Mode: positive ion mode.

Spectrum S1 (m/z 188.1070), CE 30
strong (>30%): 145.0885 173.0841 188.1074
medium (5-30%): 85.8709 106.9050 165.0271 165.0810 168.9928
Likely formula C12H13NO ([M+H]+, ion C12H14NO+). Estimated probability 0.73. Observed at 574 s.
Annotated peaks: m/z 188.1074 precursor | m/z 173.0841 C11H11NO+• | m/z 145.0885 C10H11N+•

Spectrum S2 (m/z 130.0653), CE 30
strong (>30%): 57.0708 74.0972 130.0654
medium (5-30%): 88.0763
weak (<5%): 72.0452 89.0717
By mass alone: 57.0708 C4H9+. No formula scored well. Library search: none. The spectrum may be mixed. Observed at 574 s.

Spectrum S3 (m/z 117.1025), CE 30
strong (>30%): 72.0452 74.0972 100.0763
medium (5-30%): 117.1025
[M+H]+ of C5H12N2O, probably 1,1-diethylurea, CCN(CC)C(N)=O. Estimated probability 0.75. Observed at 575 s.
Annotated peaks: m/z 117.1025 precursor | m/z 100.0763 C5H10NO+ (NH3 lost) | m/z 74.0972 C4H12N+ (HNCO lost) | m/z 72.0452 C3H6NO+ (C2H7N lost)
Candidates for C5H12N2O [M+H]+, with the chance of each: 1,1-diethylurea, CCN(CC)C(N)=O (0.75) | not listed (0.25)

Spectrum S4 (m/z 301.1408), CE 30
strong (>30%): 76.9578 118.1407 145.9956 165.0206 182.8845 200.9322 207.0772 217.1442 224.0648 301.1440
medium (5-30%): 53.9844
Ion formula C16H22NaO4+; adduct and structure open. Another ion of the same compound would help confirm this. Some main peaks are unassigned, so the spectrum may be mixed. Observed at 575 s.

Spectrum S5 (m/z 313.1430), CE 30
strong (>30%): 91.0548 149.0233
Tentatively Benzyl butyl phthalate, CCCCOC(=O)c1ccccc1C(=O)OCc1ccccc1 or a related isomer (C19H20O4, [M+H]+). Class: Benzene and substituted derivatives. Estimated probability 0.64. Observed at 575 s.
Annotated peaks: m/z 149.0233 C8H5O3+ | m/z 91.0548 C7H7+
Candidates for C19H20O4 [M+H]+, with the chance of each: Benzyl butyl phthalate, CCCCOC(=O)c1ccccc1C(=O)OCc1ccccc1 (0.64) | not listed (0.36)

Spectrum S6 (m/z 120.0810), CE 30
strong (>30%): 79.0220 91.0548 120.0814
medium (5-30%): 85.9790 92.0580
Ion formula C8H10N+; adduct and structure open. This scan alone may not settle the call. Observed at 576 s.

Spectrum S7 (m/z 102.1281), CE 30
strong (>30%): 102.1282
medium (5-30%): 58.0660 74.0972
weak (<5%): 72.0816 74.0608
[M+H]+ of C6H15N, probably Triethylamine, CCN(CC)CC. Class: Organonitrogen compounds. Estimated probability 0.77. Observed at 576 s.
Annotated peaks: m/z 102.1282 precursor | m/z 74.0972 C4H12N+ (C2H4 lost) | m/z 72.0816 C4H10N+ (C2H6 lost) | m/z 58.0660 C3H8N+ (C3H8 lost)
Candidates for C6H15N [M+H]+, with the chance of each: Triethylamine, CCN(CC)CC (0.77) | not listed (0.23)

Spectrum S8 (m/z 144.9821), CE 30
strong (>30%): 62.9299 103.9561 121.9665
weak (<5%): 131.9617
Reads as inorganic or metal-containing ion. Estimated probability 0.80. Observed at 578 s.

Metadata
Acquired on: Thermo Q Exactive Orbitrap
Run type: pooled QC
Method: positive mode, reversed phase
Sample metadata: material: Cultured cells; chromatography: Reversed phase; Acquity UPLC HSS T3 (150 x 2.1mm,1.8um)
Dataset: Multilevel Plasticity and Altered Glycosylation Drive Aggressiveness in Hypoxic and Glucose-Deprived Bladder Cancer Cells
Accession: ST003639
